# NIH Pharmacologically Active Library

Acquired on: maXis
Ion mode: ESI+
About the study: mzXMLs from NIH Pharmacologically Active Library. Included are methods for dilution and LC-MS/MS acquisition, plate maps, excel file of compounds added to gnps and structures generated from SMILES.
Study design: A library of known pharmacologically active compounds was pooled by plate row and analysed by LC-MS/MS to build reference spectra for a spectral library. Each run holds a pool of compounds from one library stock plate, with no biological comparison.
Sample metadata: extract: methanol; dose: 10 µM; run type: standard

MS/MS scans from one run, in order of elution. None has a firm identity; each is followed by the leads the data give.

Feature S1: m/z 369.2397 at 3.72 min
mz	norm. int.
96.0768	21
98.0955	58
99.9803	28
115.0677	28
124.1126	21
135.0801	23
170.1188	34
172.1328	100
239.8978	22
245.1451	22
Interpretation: [M+H]+ of C19H32N2O5; a weak lead is Perindopril, CCCC(NC(C)C(=O)N1C(C(=O)O)CC2CCCCC21)C(=O)OCC or something close to it.

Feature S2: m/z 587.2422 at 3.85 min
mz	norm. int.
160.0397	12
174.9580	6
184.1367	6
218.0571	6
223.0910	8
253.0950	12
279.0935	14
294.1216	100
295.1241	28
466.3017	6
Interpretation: Likely CC1=NN=C(c2ccc(N)cc2)c2cc3c(cc2C1)OCO3 or a close isomer (C17H15N3O2, [2M+H]+). This ion alone may not settle the call. Confidence 0.83.
Peak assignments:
- 160.0397 C9H6NO2+
- 223.0910 C8H11N6O2+
- 279.0935 C20H11N2+

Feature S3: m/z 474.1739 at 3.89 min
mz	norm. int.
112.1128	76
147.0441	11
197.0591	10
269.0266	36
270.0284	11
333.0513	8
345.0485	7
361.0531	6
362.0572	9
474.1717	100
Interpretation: Tentatively raloxifene, O=C(c1ccc(OCCN2CCCCC2)cc1)c1c(-c2ccc(O)cc2)sc2cc(O)ccc12 (C28H27NO4S, [M+H]+). Confidence 0.58.
Peak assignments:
- 112.1128 C7H14N+
- 147.0441 C9H7O2+
- 197.0591 C13H9O2+
- 269.0266 C15H9O3S+
- 361.0531 C21H13O4S+
- 474.1717 precursor
Possible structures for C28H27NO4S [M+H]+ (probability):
- raloxifene, O=C(c1ccc(OCCN2CCCCC2)cc1)c1c(-c2ccc(O)cc2)sc2cc(O)ccc12 (0.58)
- CC(COc1ccc(C(=O)c2c(-c3ccc(O)cc3)sc3cc(O)ccc23)cc1)N1CCCC1 (0.06)
- O=C(c1ccc(OCCN2CCCCC2)cc1)c1c(-c2ccc(O)cc2)sc2cccc(O)c12 (0.04)
- other (0.32)

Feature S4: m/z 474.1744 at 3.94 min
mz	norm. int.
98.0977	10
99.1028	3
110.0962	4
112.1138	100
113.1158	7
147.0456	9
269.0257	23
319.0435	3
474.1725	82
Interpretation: Composition C28H28NO4S+; not identified further.

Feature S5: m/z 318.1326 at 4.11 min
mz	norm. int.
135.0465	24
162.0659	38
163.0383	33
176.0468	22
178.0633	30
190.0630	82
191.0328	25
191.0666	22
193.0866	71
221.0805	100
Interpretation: Likely Piperlongumine, COc1cc(C=CC(=O)N2CCC=CC2=O)cc(OC)c1OC (C17H19NO5, [M+H]+). Class: Cinnamic acids and derivatives. Confidence 0.83.
Peak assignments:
- 163.0383 C9H7O3+ caffeoyl acylium
- 190.0630 C14H8N+
- 191.0328 C10H7O4+
- 193.0866 C11H13O3+
- 221.0805 C12H13O4+ (loss of C5H7NO)
Possible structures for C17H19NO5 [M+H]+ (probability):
- Piperlongumine, COc1cc(C=CC(=O)N2CCC=CC2=O)cc(OC)c1OC (0.83)
- other (0.17)

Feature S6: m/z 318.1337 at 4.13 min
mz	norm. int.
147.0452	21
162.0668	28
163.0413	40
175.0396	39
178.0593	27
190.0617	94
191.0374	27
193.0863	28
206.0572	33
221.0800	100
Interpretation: Likely Piperlongumine, COc1cc(C=CC(=O)N2CCC=CC2=O)cc(OC)c1OC (C17H19NO5, [M+H]+). Class: Cinnamic acids and derivatives. Confidence 0.82.
Peak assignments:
- 147.0452 C9H7O2+ coumaroyl acylium
- 175.0396 C10H7O3+
- 193.0863 C11H13O3+
- 221.0800 C12H13O4+ (loss of C5H7NO)
Possible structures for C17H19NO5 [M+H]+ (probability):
- Piperlongumine, COc1cc(C=CC(=O)N2CCC=CC2=O)cc(OC)c1OC (0.82)
- other (0.18)

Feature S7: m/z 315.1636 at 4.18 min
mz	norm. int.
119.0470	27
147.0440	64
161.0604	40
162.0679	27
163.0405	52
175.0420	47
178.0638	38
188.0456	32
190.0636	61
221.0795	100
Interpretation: Composition C19H24ClN2+; not identified further. This scan alone may not settle the call. Some main peaks are unassigned, so the spectrum may be mixed.

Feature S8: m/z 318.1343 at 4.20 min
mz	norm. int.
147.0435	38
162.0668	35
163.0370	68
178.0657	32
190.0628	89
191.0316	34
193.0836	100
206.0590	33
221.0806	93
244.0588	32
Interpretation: Tentatively Piperlongumine, COc1cc(C=CC(=O)N2CCC=CC2=O)cc(OC)c1OC (C17H19NO5, [M+H]+). Class: Cinnamic acids and derivatives. Confidence 0.58.
Peak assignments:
- 147.0435 C9H7O2+
- 163.0370 C9H7O3+
- 190.0628 C14H8N+
- 191.0316 C10H7O4+
- 193.0836 C11H13O3+
- 206.0590 C14H8NO+
- 221.0806 C12H13O4+ (loss of C5H7NO)
- 244.0588 C13H10NO4+ (loss of C4H10O)
Possible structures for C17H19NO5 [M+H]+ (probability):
- Piperlongumine, COc1cc(C=CC(=O)N2CCC=CC2=O)cc(OC)c1OC (0.58)
- COc1cc(OC)c(OC)cc1C=CC(=O)N1CCC=CC1=O (0.04)
- C=C1CCN(C(=O)C=Cc2cc(OC)c(OC)c(OC)c2)C1=O (0.04)
- COc1cc(C=CC(=O)N2CC=CCC2=O)cc(OC)c1OC (0.03)
- other (0.31)

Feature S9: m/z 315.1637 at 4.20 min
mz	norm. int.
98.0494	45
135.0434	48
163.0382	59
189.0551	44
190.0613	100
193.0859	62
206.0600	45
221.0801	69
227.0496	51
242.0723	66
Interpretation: Composition C19H24ClN2+; not identified further. This scan alone may not settle the call. Some main peaks are unassigned, so the spectrum may be mixed.

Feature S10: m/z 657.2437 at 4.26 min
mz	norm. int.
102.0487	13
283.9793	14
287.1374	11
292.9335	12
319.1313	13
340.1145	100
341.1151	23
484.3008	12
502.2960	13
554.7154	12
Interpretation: Likely Piperlongumine, COc1cc(C=CC(=O)N2CCC=CC2=O)cc(OC)c1OC (C17H19NO5, [2M+Na]+). Class: Cinnamic acids and derivatives. This ion alone may not settle the call. Confidence 0.89.

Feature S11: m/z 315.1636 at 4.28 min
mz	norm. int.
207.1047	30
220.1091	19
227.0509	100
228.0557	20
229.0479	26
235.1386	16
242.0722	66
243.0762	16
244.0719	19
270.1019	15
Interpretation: Tentatively Clomipramine, CN(C)CCCN1c2ccccc2CCc2ccc(Cl)cc21 (C19H23ClN2, [M+H]+). Confidence 0.58.
Peak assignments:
- 242.0722 C15H13ClN+ (loss of C4H11N)
- 270.1019 C17H17ClN+ (loss of C2H7N)
Possible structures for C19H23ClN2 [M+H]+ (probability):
- Clomipramine, CN(C)CCCN1c2ccccc2CCc2ccc(Cl)cc21 (0.58)
- other (0.42)

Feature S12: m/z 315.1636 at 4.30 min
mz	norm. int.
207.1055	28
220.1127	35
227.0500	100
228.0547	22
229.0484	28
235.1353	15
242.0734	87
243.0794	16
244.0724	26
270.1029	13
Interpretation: Reads as calcium adduct ion (CaC18H27O2+). Confidence 0.71.

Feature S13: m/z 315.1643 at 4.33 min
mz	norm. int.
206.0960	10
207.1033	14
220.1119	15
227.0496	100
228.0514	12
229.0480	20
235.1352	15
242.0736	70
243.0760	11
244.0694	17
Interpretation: Reads as calcium adduct ion (CaC18H27O2+). Confidence 0.71.

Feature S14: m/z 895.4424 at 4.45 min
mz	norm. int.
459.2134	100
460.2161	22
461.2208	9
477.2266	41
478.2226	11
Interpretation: Tentatively flurandrenolide, CC1(C)OC2CC3C4CC(F)C5=CC(=O)CCC5(C)C4C(O)CC3(C)C2(C(=O)CO)O1 (C24H33FO6, [2M+Na]+). Class: Steroids and steroid derivatives. This ion alone may not settle the call. Confidence 0.62.

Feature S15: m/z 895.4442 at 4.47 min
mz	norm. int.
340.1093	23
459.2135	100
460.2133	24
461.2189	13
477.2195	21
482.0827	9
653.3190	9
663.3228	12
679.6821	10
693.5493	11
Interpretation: Tentatively flurandrenolide, CC1(C)OC2CC3C4CC(F)C5=CC(=O)CCC5(C)C4C(O)CC3(C)C2(C(=O)CO)O1 (C24H33FO6, [2M+Na]+). This ion alone may not settle the call. Confidence 0.62.

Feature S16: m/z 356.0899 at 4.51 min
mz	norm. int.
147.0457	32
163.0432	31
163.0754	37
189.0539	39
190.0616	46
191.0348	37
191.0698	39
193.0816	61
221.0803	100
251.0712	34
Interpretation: Tentatively Piperlongumine, COc1cc(C=CC(=O)N2CCC=CC2=O)cc(OC)c1OC (C17H19NO5, [M+K]+). This scan alone may not settle the call. Confidence 0.54.
Peak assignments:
- 163.0754 C10H11O2+
- 190.0616 C9H13KNO+
- 191.0348 C10H7O4+
- 191.0698 C11H11O3+
- 221.0803 C12H13O4+
- 251.0712 C16H11O3+
Possible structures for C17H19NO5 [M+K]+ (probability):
- Piperlongumine, COc1cc(C=CC(=O)N2CCC=CC2=O)cc(OC)c1OC (0.54)
- other (0.46)

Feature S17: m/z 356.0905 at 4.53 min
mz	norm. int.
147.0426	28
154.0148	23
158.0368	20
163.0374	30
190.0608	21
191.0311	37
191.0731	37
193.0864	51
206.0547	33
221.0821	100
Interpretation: Tentatively Piperlongumine, COc1cc(C=CC(=O)N2CCC=CC2=O)cc(OC)c1OC (C17H19NO5, [M+K]+). This scan alone may not settle the call. Confidence 0.54.
Peak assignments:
- 147.0426 C9H7O2+
- 154.0148 C6H4NO4+
- 158.0368 C8H9KN+
- 163.0374 C9H7O3+
- 190.0608 C9H13KNO+
- 193.0864 C11H13O3+
- 221.0821 C12H13O4+
Possible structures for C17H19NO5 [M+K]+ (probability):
- Piperlongumine, COc1cc(C=CC(=O)N2CCC=CC2=O)cc(OC)c1OC (0.54)
- other (0.46)

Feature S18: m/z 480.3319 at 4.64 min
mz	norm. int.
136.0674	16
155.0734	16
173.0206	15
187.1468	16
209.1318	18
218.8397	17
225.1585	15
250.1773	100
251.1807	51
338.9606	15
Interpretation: [M+H]+ of C27H45NO6; a weak lead is Ala-CA, CC(NC(=O)CCC(C)C1CCC2C3C(O)CC4CC(O)CCC4(C)C3CC(O)C12C)C(=O)O or something close to it. This scan alone may not settle the call. Confidence 0.54.
Peak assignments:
- 187.1468 C14H19+
- 209.1318 C16H17+
- 251.1807 C19H23+
Possible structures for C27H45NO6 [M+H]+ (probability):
- Ala-CA, CC(NC(=O)CCC(C)C1CCC2C3C(O)CC4CC(O)CCC4(C)C3CC(O)C12C)C(=O)O (0.13)
- Cholylsarcosine, CC(CCC(=O)N(C)CC(=O)O)C1CCC2C3C(O)CC4CC(O)CCC4(C)C3CC(O)C12C (0.07)
- CC(CCC(=O)NCCC(=O)O)C1CCC2C3C(O)CC4CC(O)CCC4(C)C3CC(O)C12C (0.03)
- other (0.77)

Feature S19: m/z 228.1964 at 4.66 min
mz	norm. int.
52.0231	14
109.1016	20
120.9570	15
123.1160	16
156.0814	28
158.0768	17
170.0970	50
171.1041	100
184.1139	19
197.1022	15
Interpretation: Best ion formula, uncertain: C13H26NO2+. Some main peaks are unassigned, so the spectrum may be mixed.

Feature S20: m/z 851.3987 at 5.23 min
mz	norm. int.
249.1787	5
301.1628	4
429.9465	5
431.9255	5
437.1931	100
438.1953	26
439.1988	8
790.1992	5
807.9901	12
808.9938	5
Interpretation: Best ion formula, uncertain: C48H60NaO12+. This scan alone may not settle the call. Confidence 0.77.

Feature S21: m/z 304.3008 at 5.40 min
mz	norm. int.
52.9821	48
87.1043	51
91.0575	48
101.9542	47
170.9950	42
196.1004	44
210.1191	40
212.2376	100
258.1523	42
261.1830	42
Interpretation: Best ion formula, uncertain: C21H38N+. Some main peaks are unassigned, so the spectrum may be mixed.

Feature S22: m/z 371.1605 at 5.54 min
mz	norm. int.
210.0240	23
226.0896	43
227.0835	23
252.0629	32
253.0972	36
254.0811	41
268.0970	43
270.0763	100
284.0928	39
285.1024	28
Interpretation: Best ion formula, uncertain: C20H23N2O5+. Confidence 0.87.
Peak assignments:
- 252.0629 C15H10NO3+
- 253.0972 C15H13N2O2+
- 254.0811 C15H12NO3+
- 268.0970 C16H14NO3+
- 270.0763 C15H12NO4+
- 284.0928 C16H14NO4+ (loss of C4H9NO)
- 285.1024 C19H13N2O+ (loss of CH10O4)

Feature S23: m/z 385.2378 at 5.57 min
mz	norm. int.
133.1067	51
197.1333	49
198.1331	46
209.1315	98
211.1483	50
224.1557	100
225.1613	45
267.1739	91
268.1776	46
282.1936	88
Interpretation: Composition C24H33O4+; not identified further. Some main peaks are unassigned, so the spectrum may be mixed.

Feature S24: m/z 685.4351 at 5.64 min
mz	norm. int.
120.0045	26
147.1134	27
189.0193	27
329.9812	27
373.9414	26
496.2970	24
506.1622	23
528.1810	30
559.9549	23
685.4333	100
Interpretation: Composition C42H63NaO4P+; not identified further. This ion alone may not settle the call. Some main peaks are unassigned, so the spectrum may be mixed.

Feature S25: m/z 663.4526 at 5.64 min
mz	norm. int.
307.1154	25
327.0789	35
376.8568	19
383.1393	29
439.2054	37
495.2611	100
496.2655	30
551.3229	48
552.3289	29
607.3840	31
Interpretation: Composition C42H64O4P+; not identified further.

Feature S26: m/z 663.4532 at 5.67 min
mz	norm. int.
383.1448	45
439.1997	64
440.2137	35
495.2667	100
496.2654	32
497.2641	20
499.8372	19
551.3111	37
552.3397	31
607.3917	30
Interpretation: Best ion formula, uncertain: C42H64O4P+. Some main peaks are unassigned, so the spectrum may be mixed.

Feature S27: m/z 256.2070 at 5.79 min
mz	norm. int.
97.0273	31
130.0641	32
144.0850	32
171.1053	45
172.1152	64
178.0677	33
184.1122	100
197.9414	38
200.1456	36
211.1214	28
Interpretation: Best ion formula, uncertain: C18H26N+. This scan alone may not settle the call. Some main peaks are unassigned, so the spectrum may be mixed.

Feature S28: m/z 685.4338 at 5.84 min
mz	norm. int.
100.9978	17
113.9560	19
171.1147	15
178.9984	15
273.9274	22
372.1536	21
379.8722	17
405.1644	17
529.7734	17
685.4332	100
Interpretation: Best ion formula, uncertain: C42H63NaO4P+. This ion alone may not settle the call.

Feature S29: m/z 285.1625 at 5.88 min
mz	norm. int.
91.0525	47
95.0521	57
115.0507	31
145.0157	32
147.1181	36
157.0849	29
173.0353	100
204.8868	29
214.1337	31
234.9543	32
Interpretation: Composition C15H26O3P+; not identified further. This scan alone may not settle the call. Some main peaks are unassigned, so the spectrum may be mixed.

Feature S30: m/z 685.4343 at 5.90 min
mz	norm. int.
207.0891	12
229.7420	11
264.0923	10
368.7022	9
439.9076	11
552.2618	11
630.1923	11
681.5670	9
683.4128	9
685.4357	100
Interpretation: Best ion formula, uncertain: C42H63NaO4P+. This ion alone may not settle the call.

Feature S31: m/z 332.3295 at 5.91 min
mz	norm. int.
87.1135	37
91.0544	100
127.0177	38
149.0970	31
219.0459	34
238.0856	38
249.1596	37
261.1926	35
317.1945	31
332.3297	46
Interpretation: [M]+ of C23H42N; a weak lead is Benzyl-dimethyl-tetradecylammonium, CCCCCCCCCCCCCC[N+](C)(C)Cc1ccccc1 or something close to it. Some main peaks are unassigned, so the spectrum may be mixed.

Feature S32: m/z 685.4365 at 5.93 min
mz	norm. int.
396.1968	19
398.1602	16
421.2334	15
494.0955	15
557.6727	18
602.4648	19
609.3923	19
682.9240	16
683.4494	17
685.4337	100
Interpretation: Composition C42H63NaO4P+; not identified further. This ion alone may not settle the call.

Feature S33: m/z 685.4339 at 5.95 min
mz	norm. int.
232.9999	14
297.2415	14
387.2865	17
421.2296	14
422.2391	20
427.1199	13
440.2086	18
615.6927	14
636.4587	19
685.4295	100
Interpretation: Composition C42H63NaO4P+; not identified further. This ion alone may not settle the call.

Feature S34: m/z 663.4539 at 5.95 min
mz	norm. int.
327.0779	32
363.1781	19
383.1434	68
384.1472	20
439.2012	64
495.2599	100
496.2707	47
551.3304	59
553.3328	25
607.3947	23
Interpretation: Likely Tris(2,4-di-tert-butylphenyl)phosphate, CC(C)(C)c1ccc(OP(=O)(Oc2ccc(C(C)(C)C)cc2C(C)(C)C)Oc2ccc(C(C)(C)C)cc2C(C)(C)C)c(C(C)(C)C)c1 (C42H63O4P, [M+H]+). Confidence 0.80.
Peak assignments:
- 383.1434 C22H24O4P+
- 439.2012 C26H32O4P+
- 495.2599 C30H40O4P+
- 551.3304 C34H48O4P+
- 607.3947 C38H56O4P+ (loss of C4H8)
Possible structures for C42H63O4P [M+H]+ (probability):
- Tris(2,4-di-tert-butylphenyl)phosphate, CC(C)(C)c1ccc(OP(=O)(Oc2ccc(C(C)(C)C)cc2C(C)(C)C)Oc2ccc(C(C)(C)C)cc2C(C)(C)C)c(C(C)(C)C)c1 (0.80)
- other (0.20)
